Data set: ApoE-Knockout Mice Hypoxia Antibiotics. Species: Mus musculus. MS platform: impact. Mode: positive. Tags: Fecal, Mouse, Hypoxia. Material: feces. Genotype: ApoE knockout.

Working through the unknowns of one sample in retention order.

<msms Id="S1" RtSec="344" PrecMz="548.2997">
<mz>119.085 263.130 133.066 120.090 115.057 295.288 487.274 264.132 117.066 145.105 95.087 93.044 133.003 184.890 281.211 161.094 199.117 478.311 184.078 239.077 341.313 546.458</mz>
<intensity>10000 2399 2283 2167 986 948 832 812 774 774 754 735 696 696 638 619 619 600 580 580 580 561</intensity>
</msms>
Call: Fragments with one fitting formula: 119.085 C9H11+, 93.044 C5H5N2+.

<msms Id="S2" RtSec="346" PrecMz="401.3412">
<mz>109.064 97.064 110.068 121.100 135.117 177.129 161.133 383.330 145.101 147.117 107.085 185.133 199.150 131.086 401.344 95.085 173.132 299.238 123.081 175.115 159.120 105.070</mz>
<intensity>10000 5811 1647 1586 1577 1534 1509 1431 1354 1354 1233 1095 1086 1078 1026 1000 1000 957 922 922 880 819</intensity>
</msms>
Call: C27H45O2+; most likely C27H44O2 as [M+H]+. No structure assigned. This scan alone may not settle the call.
Chance of each structure for C27H44O2 [M+H]+: CC(C)CC(O)CC(C)C1CCC2C3CCC4=CC(=O)CCC4(C)C3CCC12C: 0.23; CC(C)CCC(O)C(C)C1CCC2C3CCC4=CC(=O)CCC4(C)C3CCC12C: 0.14; CC(CCCC(C)(C)O)C1CCC2C3CC=C4CC(=O)CCC4(C)C3CCC12C: 0.05; CC(CO)CCCC(C)C1CCC2C3CC=C4CC(=O)CCC4(C)C3CCC12C (in silico): 0.03; other: 0.55
Fragment ions: 95.085 C7H11+; 97.064 C6H9O+; 105.070 C8H9+; 107.085 C8H11+; 109.064 C7H9O+; 121.100 C9H13+; 123.081 C8H11O+; 131.086 C10H11+; 135.117 C10H15+; 145.101 C11H13+; 147.117 C11H15+; 173.132 C13H17+; 185.133 C14H17+; 383.330 C27H43O+ (loss of H2O); 401.344 precursor

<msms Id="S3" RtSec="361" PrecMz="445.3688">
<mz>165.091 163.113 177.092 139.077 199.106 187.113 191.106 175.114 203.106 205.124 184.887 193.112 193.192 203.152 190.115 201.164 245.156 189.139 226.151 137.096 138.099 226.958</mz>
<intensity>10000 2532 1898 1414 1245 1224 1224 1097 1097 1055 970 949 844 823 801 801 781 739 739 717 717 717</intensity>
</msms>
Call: C29H49O3+; most likely C29H48O3 as [M+H]+. No structure assigned. This scan alone may not settle the call.
Fragment ions: 137.096 C9H13O+; 165.091 C10H13O2+; 191.106 C12H15O2+; 201.164 C15H21+; 203.106 C13H15O2+
